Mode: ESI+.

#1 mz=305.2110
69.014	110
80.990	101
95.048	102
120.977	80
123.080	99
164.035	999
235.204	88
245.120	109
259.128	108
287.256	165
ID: Tentative composition C19H29O3+. Some main peaks are unassigned, so the spectrum may be mixed. Elutes at 3.7 min.

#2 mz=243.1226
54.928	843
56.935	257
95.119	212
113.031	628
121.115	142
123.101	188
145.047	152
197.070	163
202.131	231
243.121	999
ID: Tentative composition C12H19O5+. This ion alone may not settle the call. Some main peaks are unassigned, so the spectrum may be mixed. Elutes at 3.7 min.

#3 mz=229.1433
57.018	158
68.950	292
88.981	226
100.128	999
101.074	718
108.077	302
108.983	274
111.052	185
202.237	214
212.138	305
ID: Tentative composition C12H21O4+. This ion alone may not settle the call. Some main peaks are unassigned, so the spectrum may be mixed. Elutes at 3.7 min.

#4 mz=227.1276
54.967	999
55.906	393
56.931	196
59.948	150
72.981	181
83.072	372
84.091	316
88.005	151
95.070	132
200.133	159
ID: Ion formula C12H19O4+; adduct and structure open. This scan alone may not settle the call. Some main peaks are unassigned, so the spectrum may be mixed. Elutes at 3.7 min.

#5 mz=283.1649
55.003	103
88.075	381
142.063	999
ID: Tentative composition C14H23N2O4+. This scan alone may not settle the call. Elutes at 3.7 min.

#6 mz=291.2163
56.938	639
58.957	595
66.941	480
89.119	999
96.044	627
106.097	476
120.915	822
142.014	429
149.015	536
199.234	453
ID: No formula scored well. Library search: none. Elutes at 3.7 min.

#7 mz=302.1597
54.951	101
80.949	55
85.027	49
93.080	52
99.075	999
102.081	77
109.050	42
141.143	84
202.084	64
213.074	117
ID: Ion formula C14H24NO6+; adduct and structure open. This scan alone may not settle the call. Some main peaks are unassigned, so the spectrum may be mixed. Elutes at 3.7 min.

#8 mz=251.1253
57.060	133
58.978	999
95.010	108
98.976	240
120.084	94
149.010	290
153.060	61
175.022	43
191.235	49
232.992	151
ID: Tentative composition C12H20NaO4+. This ion alone may not settle the call. Some main peaks are unassigned, so the spectrum may be mixed. Elutes at 3.7 min.

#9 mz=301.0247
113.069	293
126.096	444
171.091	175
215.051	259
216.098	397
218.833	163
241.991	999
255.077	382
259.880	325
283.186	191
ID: No formula scored well. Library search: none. Elutes at 3.7 min.

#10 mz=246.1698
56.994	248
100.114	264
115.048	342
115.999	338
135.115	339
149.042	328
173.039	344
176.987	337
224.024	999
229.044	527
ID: Tentative composition C12H24NO4+. Some main peaks are unassigned, so the spectrum may be mixed. Elutes at 3.7 min.

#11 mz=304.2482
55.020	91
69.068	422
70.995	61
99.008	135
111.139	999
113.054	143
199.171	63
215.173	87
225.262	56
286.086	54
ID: Tentative composition C16H34NO4+. This ion alone may not settle the call. Some main peaks are unassigned, so the spectrum may be mixed. Elutes at 3.7 min.

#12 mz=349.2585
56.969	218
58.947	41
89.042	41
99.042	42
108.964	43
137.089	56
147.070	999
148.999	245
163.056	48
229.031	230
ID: Tentative composition C18H37O6+. This scan alone may not settle the call. Some main peaks are unassigned, so the spectrum may be mixed. Elutes at 3.7 min.

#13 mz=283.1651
54.930	162
56.999	36
87.998	465
89.053	183
142.028	999
143.037	921	C9H5NO+•
ID: Tentative composition C14H23N2O4+. This scan alone may not settle the call. (p = 0.73). Elutes at 3.7 min.
Ranked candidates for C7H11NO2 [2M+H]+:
1-morpholin-4-ylprop-2-en-1-one, C=CC(=O)N1CCOCC1 (0.24)
other (0.76)

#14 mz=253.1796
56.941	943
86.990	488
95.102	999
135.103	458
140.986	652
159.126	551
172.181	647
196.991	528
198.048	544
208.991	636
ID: No formula scored well. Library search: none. Elutes at 3.7 min.

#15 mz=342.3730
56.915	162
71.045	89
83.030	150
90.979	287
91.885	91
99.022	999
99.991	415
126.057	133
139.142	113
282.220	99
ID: Tentative composition C22H48NO+. Some main peaks are unassigned, so the spectrum may be mixed. Elutes at 3.7 min.

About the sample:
Organism or sample type: Homo sapiens
Instrument: Orbitrap Eclipse
Study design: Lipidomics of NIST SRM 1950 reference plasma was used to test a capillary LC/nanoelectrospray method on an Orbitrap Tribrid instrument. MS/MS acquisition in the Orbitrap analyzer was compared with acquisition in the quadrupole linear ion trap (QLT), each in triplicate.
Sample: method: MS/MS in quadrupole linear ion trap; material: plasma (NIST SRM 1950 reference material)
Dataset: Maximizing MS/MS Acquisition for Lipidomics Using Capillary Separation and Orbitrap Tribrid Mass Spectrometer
